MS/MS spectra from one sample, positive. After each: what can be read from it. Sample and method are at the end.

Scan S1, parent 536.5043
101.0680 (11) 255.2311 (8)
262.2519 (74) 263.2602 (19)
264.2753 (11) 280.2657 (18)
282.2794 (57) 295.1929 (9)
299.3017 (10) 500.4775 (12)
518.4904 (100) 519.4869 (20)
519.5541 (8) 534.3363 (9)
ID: Ion C34H66NO3+, likely [M+H]+ of C34H65NO3; structure open. Likely class: Sphingolipids. tR 9.4 min.
Annotated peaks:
  255.2311 C16H31O2+
  262.2519 C18H32N+
  282.2794 C18H36NO+
  518.4904 C34H64NO2+ loss of H2O

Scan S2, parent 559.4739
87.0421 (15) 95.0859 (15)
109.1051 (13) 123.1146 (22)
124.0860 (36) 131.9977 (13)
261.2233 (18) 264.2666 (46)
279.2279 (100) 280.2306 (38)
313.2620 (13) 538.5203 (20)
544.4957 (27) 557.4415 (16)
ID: Ion formula probably C36H63O4+. A better scan would help confirm this. Much of the strong signal is not assigned to this ion. tR 9.5 min.

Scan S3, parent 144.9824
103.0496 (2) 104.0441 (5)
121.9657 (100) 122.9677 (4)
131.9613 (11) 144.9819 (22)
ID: Reads as inorganic or metal-containing ion. tR 9.5 min.

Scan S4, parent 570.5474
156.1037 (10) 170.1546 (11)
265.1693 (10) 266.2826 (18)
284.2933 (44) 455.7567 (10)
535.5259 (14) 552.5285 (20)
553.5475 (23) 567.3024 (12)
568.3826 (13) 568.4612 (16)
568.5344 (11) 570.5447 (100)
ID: The ion is C35H72NO4+. A better scan would help confirm this. tR 9.6 min.

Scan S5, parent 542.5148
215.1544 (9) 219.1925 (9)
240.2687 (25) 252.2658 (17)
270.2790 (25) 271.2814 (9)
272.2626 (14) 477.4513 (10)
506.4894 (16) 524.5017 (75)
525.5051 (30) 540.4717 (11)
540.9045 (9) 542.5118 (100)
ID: Probably Cer 33:0;O3, C33H67NO4, as [M+H]+. tR 9.4 min.

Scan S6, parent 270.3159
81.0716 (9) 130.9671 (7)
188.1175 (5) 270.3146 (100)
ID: Ion formula probably C18H40N+. tR 9.8 min.

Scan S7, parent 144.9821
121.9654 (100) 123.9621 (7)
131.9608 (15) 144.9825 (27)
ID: Reads as inorganic or metal-containing ion. tR 9.6 min.

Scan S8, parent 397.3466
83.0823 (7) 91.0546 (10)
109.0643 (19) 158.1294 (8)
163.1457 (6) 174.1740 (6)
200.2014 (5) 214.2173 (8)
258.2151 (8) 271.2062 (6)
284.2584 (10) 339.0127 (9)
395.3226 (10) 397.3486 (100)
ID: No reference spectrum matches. No formula scored well. Low-mass fragments fit 109.0643 C7H9O+, 91.0546 C7H7+. Possible markers: 91.0546 (benzyl or tropylium). tR 9.4 min.

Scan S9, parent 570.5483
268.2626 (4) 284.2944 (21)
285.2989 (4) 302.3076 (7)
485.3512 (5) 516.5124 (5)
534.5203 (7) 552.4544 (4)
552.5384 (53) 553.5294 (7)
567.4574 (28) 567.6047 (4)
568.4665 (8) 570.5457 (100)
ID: The ion is C35H72NO4+. A better scan would help confirm this. tR 9.7 min.

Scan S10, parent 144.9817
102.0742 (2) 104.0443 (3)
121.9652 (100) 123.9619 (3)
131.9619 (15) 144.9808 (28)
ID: Reads as inorganic or metal-containing ion. tR 9.4 min.

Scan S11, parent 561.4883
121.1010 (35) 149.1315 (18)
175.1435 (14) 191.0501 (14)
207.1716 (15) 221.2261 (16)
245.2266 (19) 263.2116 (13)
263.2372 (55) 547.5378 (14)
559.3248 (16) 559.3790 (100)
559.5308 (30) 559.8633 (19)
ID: Ion formula probably C36H65O4+. tR 9.8 min.

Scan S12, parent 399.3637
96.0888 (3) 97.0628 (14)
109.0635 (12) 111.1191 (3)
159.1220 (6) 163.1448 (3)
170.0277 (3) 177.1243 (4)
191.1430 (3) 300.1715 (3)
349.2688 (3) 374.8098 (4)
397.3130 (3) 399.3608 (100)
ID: The ion is C28H47O+. A better scan would help confirm this. tR 9.6 min.

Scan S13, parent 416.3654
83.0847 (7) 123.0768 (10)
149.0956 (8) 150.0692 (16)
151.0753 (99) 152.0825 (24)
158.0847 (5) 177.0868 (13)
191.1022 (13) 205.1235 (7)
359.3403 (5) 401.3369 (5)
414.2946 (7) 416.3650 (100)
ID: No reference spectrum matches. Ranked ion formulas (unconfirmed): C24H51NO2P+ (score 0.08, explains 37%). Low-mass fragments fit 151.0753 C9H11O2+, 149.0956 C10H13O+, 83.0847 C6H11+. tR 9.4 min.

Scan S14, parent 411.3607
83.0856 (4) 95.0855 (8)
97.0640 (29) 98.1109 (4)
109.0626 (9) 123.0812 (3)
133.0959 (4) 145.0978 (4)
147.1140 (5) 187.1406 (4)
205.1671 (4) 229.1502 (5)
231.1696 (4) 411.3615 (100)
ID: Ion formula probably C29H47O+. A better scan would help confirm this. tR 9.4 min.

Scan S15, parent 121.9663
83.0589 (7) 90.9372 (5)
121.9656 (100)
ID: Reads as inorganic or metal-containing ion. A better scan would help confirm this. tR 9.6 min.

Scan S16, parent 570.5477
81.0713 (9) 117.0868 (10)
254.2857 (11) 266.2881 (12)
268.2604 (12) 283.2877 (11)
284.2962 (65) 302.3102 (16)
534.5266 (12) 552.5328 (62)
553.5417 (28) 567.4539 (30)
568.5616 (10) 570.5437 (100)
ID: Ion formula probably C35H72NO4+. tR 9.6 min.

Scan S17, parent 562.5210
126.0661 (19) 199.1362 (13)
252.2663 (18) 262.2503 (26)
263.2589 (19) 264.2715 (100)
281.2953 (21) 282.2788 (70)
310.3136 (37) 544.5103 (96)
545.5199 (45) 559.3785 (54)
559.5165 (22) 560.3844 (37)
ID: Ion formula probably C36H68NO3+. tR 9.5 min.

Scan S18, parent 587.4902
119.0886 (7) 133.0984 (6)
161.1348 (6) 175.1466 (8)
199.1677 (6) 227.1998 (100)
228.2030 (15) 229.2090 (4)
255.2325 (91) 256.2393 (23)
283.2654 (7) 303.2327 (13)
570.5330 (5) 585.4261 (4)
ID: Ion formula probably C34H67O7+. A better scan would help confirm this. tR 9.6 min.
Annotated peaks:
  227.1998 C14H27O2+

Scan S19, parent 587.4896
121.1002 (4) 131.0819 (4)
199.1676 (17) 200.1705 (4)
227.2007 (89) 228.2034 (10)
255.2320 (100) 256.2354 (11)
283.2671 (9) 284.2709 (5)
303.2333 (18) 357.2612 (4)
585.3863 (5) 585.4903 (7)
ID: Ion formula probably C34H67O7+. A better scan would help confirm this. tR 9.6 min.
Annotated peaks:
  227.2007 C14H27O2+
  255.2320 C16H31O2+

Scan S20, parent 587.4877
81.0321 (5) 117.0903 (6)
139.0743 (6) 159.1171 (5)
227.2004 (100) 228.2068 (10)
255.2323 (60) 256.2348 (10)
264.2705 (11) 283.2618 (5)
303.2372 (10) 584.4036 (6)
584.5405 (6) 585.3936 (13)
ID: Ion formula probably C34H67O7+. tR 9.6 min.
Annotated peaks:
  117.0903 C6H13O2+
  139.0743 C8H11O2+
  159.1171 C12H15+
  227.2004 C14H27O2+
  255.2323 C16H31O2+
  283.2618 C18H35O2+

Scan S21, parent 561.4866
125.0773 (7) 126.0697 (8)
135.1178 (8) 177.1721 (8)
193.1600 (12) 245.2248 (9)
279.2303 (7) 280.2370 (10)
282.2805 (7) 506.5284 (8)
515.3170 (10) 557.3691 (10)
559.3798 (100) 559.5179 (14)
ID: The ion is C36H65O4+. A better scan would help confirm this. Much of the strong signal is not assigned to this ion. tR 9.8 min.

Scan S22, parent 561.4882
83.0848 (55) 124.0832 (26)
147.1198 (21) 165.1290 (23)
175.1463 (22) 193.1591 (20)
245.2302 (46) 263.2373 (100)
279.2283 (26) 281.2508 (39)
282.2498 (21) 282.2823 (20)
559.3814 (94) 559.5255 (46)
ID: The ion is C36H65O4+. tR 9.8 min.

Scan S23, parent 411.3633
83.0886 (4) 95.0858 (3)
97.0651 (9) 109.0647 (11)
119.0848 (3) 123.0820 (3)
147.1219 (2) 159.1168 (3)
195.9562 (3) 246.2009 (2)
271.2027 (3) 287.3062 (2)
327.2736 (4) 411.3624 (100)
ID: Ion formula probably C29H47O+. A better scan would help confirm this. tR 9.4 min.

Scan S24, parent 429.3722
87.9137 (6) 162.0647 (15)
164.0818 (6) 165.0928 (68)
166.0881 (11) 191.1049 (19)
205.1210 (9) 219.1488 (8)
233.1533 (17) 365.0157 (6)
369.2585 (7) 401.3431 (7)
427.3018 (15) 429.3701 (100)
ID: The ion is C29H49O2+. tR 9.7 min.

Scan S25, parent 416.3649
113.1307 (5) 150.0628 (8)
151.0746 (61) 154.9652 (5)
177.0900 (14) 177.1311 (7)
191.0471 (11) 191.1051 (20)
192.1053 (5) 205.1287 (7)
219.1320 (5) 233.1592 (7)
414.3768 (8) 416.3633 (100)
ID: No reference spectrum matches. No formula scored well. tR 9.4 min.

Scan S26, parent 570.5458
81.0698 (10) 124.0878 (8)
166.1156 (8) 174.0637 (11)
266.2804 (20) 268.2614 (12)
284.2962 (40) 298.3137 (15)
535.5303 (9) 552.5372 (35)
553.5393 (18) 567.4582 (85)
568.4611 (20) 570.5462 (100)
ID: Ion formula probably C35H72NO4+. tR 9.6 min.

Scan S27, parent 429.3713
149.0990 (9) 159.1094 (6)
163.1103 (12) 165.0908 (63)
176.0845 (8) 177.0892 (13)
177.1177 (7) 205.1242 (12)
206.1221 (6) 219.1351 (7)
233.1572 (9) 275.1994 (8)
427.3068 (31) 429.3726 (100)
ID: Ion formula probably C29H49O2+. tR 9.7 min.

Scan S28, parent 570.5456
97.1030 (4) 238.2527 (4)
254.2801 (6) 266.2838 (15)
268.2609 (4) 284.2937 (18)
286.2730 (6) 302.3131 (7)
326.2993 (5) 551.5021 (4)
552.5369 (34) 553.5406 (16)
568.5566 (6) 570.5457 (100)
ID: The ion is C35H72NO4+. tR 9.6 min.

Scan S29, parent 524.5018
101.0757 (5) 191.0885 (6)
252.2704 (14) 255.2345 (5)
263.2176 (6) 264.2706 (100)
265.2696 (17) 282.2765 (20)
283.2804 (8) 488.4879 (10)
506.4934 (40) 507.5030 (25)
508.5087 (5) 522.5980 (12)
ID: The ion is C33H66NO3+. A better scan would help confirm this. tR 9.5 min.

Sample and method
Organism or sample type: Homo sapiens
Instrument: maXis
Study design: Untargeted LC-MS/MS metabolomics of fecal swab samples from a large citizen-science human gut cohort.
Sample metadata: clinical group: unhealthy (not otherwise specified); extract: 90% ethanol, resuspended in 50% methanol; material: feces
Data set: AmericanGut3K dataset
MassIVE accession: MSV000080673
